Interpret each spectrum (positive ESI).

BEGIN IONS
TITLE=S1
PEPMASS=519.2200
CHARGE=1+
201.036 3
243.134 6
259.130 6 C14H20NaO3+
299.062 3
335.409 3
349.160 8
391.171 3
393.188 33 C19H30NaO7+
405.188 8 C20H30NaO7+
407.167 5 C19H28NaO8+
422.190 100 C20H31NaO8+•
519.219 26 precursor
END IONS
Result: Best ion formula, uncertain: C25H36NaO10+. This scan alone may not settle the call. Retention 5.9 min.

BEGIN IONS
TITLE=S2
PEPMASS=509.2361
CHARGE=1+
82.915 3
82.920 2
133.065 27 C9H9O+
159.065 5 C7H11O4+
183.127 3
184.851 2
185.042 2
189.127 15 C13H17O+
191.142 11 C13H19O+
207.138 8 C13H19O2+
224.757 3
243.047 10 C8H12NaO7+
245.063 8 C8H14NaO7+
261.182 6 C15H26NaO2+
264.738 2
267.020 2
269.062 6
271.080 5 C10H16NaO7+
287.037 55 C9H12NaO9+
289.052 100 C9H14NaO9+
335.407 4
367.108 3
403.451 2
447.234 5 C23H36NaO7+ loss of CH2O3
465.244 9 C23H38NaO8+ loss of CO2
491.224 56 C24H36NaO9+ loss of H2O
509.236 32 precursor
END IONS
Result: Ion C24H38NaO10+, likely [M+Na]+ of C24H38O10; structure open. This scan alone may not settle the call. Retention 6.0 min.

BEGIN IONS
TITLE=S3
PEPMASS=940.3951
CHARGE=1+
157.179 3
244.066 3
392.735 4
395.168 7
502.262 4
524.224 7
540.217 9
568.215 20
616.358 3
754.313 15
912.400 6 C47H55N9NaO9+ loss of CO
940.393 100 precursor
END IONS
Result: Best ion formula, uncertain: C48H55N9NaO10+. Another ion of the same compound would help confirm this. Retention 6.0 min.

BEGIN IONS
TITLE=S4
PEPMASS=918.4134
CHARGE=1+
120.081 48 C8H10N+
130.065 16 C9H8N+
159.091 54 C10H11N2+
165.102 6 C9H13N2O+
169.076 7 C11H9N2+
187.086 7 C11H11N2O+
188.070 79 C11H10NO2+
205.097 100 C11H13N2O2+
209.092 6 C10H13N2O3+
215.081 7 C12H11N2O2+
229.133 16 C14H17N2O+
257.128 85 C15H17N2O2+
262.118 18 C13H16N3O3+
280.144 4
281.128 7 C17H17N2O2+
285.123 31 C16H17N2O3+
302.149 11 C16H20N3O3+
314.149 12 C17H20N3O3+
342.144 6
359.170 13
383.171 4
409.185 4
482.235 3
500.228 15
502.243 6
518.238 5
528.223 9
546.234 17
END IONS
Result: Ion C48H56N9O10+, likely [M+H]+ of C48H55N9O10; structure open. Retention 6.0 min.

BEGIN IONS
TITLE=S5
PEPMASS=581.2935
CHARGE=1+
82.920 3
101.971 3
133.993 3
181.885 3
201.036 29 C6H10NaO6+
203.052 17 C6H12NaO6+
263.196 3
279.192 10 C15H28NaO3+
287.053 5
335.337 4
335.385 12
341.084 63 C13H18NaO9+
343.099 56 C13H20NaO9+
343.137 3 C14H24NaO8+
424.198 6
441.244 21 C21H38NaO8+
475.581 3
581.292 100 precursor
END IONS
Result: Ion C28H46NaO11+, likely [M+Na]+ of C28H46O11; structure open. Retention 6.1 min.

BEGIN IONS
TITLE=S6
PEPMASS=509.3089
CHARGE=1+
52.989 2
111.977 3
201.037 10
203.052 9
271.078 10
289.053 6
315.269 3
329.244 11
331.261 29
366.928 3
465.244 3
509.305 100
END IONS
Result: Mass differences fit C6H12O6 to 329.244. Candidate ion formulas, none certain: C26H46NaO8+ 0.50. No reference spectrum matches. Retention 6.3 min.

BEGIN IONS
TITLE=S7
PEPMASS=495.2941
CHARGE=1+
85.029 17 C4H5O2+
93.070 16 C7H9+
121.101 18 C9H13+
133.101 13 C10H13+
135.117 16 C10H15+
145.100 13 C11H13+
159.116 14
185.132 13 C14H17+
241.111 12
271.205 14 C19H27O+
285.100 100
301.216 13 C20H29O2+
303.110 46
313.215 18 C21H29O2+
325.216 16
333.242 13 C21H33O3+
339.232 13
361.235 12
363.252 15 C22H35O4+
367.227 31 C24H31O3+
375.252 21 C23H35O4+
385.236 19 C24H33O4+
417.263 22 C25H37O5+ loss of C2H6O3
429.261 19
441.263 45 C27H37O5+ loss of 3 H2O
459.272 40 C27H39O6+ loss of 2 H2O
477.285 47 C27H41O7+ loss of H2O
495.297 83 precursor
END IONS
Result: Best ion formula, uncertain: C27H43O8+. Retention 6.4 min.

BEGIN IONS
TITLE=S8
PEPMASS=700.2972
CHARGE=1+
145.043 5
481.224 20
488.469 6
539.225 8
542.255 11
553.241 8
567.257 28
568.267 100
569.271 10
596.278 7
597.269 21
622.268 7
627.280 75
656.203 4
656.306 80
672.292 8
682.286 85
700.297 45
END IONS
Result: Mass differences fit H2O to 682.286, CO2 to 656.306. No confident formula. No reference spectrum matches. Retention 6.5 min.

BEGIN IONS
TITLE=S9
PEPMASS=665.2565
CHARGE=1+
69.935 4
116.893 5
134.101 4
240.074 6 C11H11N3NaO2+
337.088 39
338.195 5
363.103 9 C25H15O3+
419.129 24 C28H19O4+
421.146 18
443.521 5
525.787 5
549.552 5
665.255 100 precursor
END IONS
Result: Best ion formula, uncertain: C35H38N4NaO8+. This scan alone may not settle the call. Retention 6.6 min.
Possible structures for C35H38N4O8 [M+Na]+ (probability): Ep-PxB-6, C=CC1=C(C)C(=Cc2[nH]c(C3c4[nH]c(Cc5[nH]c(C=O)c(C)c5CCO)c(C)c4C(=O)C3C(=O)OC)c(CCC(=O)O)c2C)NC1=O: 33%; something else: 67%

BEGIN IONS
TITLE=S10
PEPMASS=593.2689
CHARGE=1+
81.071 4 C6H9+
95.086 7 C7H11+
121.101 5 C9H13+
133.100 4
155.010 10 C3H8O5P+
161.132 8 C12H17+
173.132 6 C13H17+
175.148 6 C13H19+
177.087 4
217.195 5 C16H25+
241.194 39 C18H25+
259.205 24 C18H27O+
261.036 5 C6H14O9P+
287.040 3
289.053 9
315.231 10 C21H31O2+
329.244 4
333.241 100 C21H33O3+
335.074 8 C9H20O11P+
575.266 6
END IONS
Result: Likely the lipid LPI 18:4 (C27H45O12P, [M+H]+). Retention 6.7 min.

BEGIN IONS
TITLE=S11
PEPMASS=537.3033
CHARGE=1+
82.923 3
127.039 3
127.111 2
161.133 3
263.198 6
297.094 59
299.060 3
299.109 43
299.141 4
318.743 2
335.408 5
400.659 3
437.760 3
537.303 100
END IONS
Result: By mass alone: 161.133 C12H17+, 127.039 C6H7O3+. Candidate ion formulas, none certain: C27H46NaO9+ 0.42. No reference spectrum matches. Retention 6.8 min.

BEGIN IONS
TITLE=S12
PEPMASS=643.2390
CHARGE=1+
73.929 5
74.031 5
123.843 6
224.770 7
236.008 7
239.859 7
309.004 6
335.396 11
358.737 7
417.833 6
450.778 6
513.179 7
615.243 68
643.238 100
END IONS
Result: Mass differences fit CO to 615.243. Candidate ion formulas, none certain: C33H39O13+ 0.16. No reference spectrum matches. Retention 7.0 min.

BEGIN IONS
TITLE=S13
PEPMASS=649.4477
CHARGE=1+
59.050 3
131.107 5 C7H15O2+
177.088 95 C9H14NaO2+
193.119 35 C10H18NaO2+
207.098 51 C10H16NaO3+
223.130 100 C11H20NaO3+
251.124 3
253.140 62 C12H22NaO4+
269.171 7 C13H26NaO4+
283.151 4 C13H24NaO5+
299.182 8 C14H28NaO5+
339.214 2
369.225 4 C18H34NaO6+
END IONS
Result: Best ion formula, uncertain: C39H62NaO6+. Another ion of the same compound would help confirm this. Retention 7.5 min.

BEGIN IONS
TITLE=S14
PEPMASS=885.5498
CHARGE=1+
546.221 2
547.233 100 C33H31N4O4+
575.228 2
579.259 13 C34H35N4O5+
606.246 26 C35H34N4O6+•
607.254 99 C35H35N4O6+
857.556 5 C54H73N4O5+ loss of CO
885.549 16 precursor
END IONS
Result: [M+H]+ of C55H72N4O6; a weak lead is Pheophytin-b, C=Cc1c(C)c2cc3nc(c4c5[nH]c(cc6nc(cc1[nH]2)C(C=O)=C6CC)c(C)c5C(=O)C4C(=O)OC)C(CCC(=O)OCC=C(C)CCCC(C)CCCC(C)CCCC(C)C)C3C or something close to it. Likely class: Tetrapyrroles and derivatives. Retention 7.7 min.
Possible structures for C55H72N4O6 [M+H]+ (probability): Pheophytin-b, C=Cc1c(C)c2cc3nc(c4c5[nH]c(cc6nc(cc1[nH]2)C(C=O)=C6CC)c(C)c5C(=O)C4C(=O)OC)C(CCC(=O)OCC=C(C)CCCC(C)CCCC(C)CCCC(C)C)C3C: 67%; something else: 33%

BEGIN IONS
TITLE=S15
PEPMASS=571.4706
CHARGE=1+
55.055 16 C4H7+
57.071 17 C4H9+
67.055 17 C5H7+
69.070 33 C5H9+
71.086 11 C5H11+
79.055 16 C6H7+
81.070 24 C6H9+
83.086 39 C6H11+
85.102 7 C6H13+
91.055 7 C7H7+
93.070 24 C7H9+
95.086 24 C7H11+
97.101 40 C7H13+
105.070 6 C8H9+
107.086 16 C8H11+
109.101 14 C8H13+
111.117 17 C8H15+
119.085 10 C9H11+
121.101 26 C9H13+
131.085 6 C10H11+
133.101 8 C10H13+
135.117 15 C10H15+
145.101 6 C11H13+
147.117 6 C11H15+
149.132 8 C11H17+
161.132 5 C12H17+
261.221 7 C18H29O+
571.471 100 precursor
END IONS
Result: Best ion formula, uncertain: C37H63O4+. Retention 8.0 min.

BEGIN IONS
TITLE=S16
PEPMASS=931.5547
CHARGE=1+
517.223 9
535.235 3
538.259 2
561.213 6 C33H29N4O5+
565.243 100 C33H33N4O5+
566.251 54 C30H36N3O8+
575.228 6 C34H31N4O5+
579.224 3
593.238 27 C34H33N4O6+
594.240 2
603.222 4
620.226 6 C37H34NO8+
621.232 30 C35H33N4O7+
625.264 10 C35H37N4O7+
635.248 18 C36H35N4O7+
652.250 4
653.259 84 C36H37N4O8+
844.545 5
899.526 10
903.563 4 C55H75N4O7+ loss of CO
931.543 5
END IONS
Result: Best ion formula, uncertain: C56H75N4O8+. Retention 8.1 min.
Possible structures for C56H74N4O8 [M+H]+ (probability): C=CC1=C(C)C2=NC1=CC1=NC(=C(CC)C1=CO)C=C1N=C3C(=C1C)C(=O)OC(OC)(C(=O)OC)C3=C1NC(=C2)C(C)C1CCC(=O)OCC=C(C)CCCC(C)CCCC(C)CCCC(C)C: 16%; C=CC1=C(C)C2=NC1=CC1=NC(=C(CC)C1=CO)C=C1N=C(C(C(=O)OC)=C1C)C(C(=O)C(=O)OC)=C1NC(=C2)C(C)C1CCC(=O)OCC=C(C)CCCC(C)CCCC(C)CCCC(C)C: 13%; something else: 71%

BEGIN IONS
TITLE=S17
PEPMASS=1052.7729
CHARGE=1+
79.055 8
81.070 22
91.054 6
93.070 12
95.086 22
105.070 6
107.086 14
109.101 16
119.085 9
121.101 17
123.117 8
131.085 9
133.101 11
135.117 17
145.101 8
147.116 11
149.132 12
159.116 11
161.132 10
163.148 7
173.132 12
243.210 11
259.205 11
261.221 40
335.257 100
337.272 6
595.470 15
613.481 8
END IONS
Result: By mass alone: 173.132 C13H17+, 163.148 C12H19+, 161.132 C12H17+, 159.116 C12H15+, 149.132 C11H17+, 147.116 C11H15+, 145.101 C11H13+, 135.117 C10H15+, 133.101 C10H13+, 131.085 C10H11+, 123.117 C9H15+, 121.101 C9H13+, 119.085 C9H11+, 109.101 C8H13+, 107.086 C8H11+, 105.070 C8H9+, 95.086 C7H11+, 93.070 C7H9+, 91.054 C7H7+, 81.070 C6H9+, 79.055 C6H7+. No confident formula. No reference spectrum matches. Retention 8.1 min.

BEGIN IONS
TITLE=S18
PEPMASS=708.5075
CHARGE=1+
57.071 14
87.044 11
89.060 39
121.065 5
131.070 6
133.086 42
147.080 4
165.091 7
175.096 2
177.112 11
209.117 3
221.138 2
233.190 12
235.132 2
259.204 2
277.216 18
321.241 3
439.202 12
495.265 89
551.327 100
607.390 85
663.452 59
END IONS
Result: Mass differences fit C2H7N to 663.452. By mass alone: 89.060 C4H9O2+, 87.044 C4H7O2+, 57.071 C4H9+. No confident formula. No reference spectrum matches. Retention 8.1 min.

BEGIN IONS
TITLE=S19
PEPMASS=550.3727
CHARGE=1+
75.045 2
131.107 6 C7H15O2+
135.080 30 C9H11O+
173.096 10 C12H13O+
175.111 4
191.106 3
209.117 2
235.132 2
253.143 4 C14H21O4+
265.179 100 C16H25O3+
309.205 13 C18H29O4+
END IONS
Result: [M+NH4]+ of C31H48O7; best candidate, uncertain: CCCCOCCOCC(O)COc1ccc(C(C)(C)c2ccc(OCC(O)COCCCC)cc2)cc1. Likely class: Benzene and substituted derivatives. Retention 8.4 min.
Possible structures for C31H48O7 [M+NH4]+ (probability): CCCCOCCOCC(O)COc1ccc(C(C)(C)c2ccc(OCC(O)COCCCC)cc2)cc1: 65%; CC(C)COCCOCC(O)COc1ccc(C(C)(C)c2ccc(OCC(O)COCC(C)C)cc2)cc1 (in silico): 3%; something else: 32%

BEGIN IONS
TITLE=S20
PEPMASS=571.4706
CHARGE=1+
55.055 14 C4H7+
57.071 16 C4H9+
67.055 16 C5H7+
69.070 31 C5H9+
71.086 12 C5H11+
79.055 14 C6H7+
81.070 24 C6H9+
83.086 37 C6H11+
85.102 7 C6H13+
91.055 6 C7H7+
93.070 21 C7H9+
95.086 25 C7H11+
97.101 36 C7H13+
105.070 7 C8H9+
107.086 16 C8H11+
109.101 12 C8H13+
111.117 14 C8H15+
119.085 8 C9H11+
121.101 22 C9H13+
133.101 8 C10H13+
135.117 16 C10H15+
145.101 5 C11H13+
147.117 6 C11H15+
149.132 7 C11H17+
159.117 5 C12H15+
161.132 5 C12H17+
261.221 8 C18H29O+
571.471 100 precursor
END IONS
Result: Best ion formula, uncertain: C37H63O4+. Retention 8.4 min.

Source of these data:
Species: Celtis occidentalis
MS platform: Orbitrap Fusion
Sample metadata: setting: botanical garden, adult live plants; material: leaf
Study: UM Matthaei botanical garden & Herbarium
Keywords: Plant peptides
MassIVE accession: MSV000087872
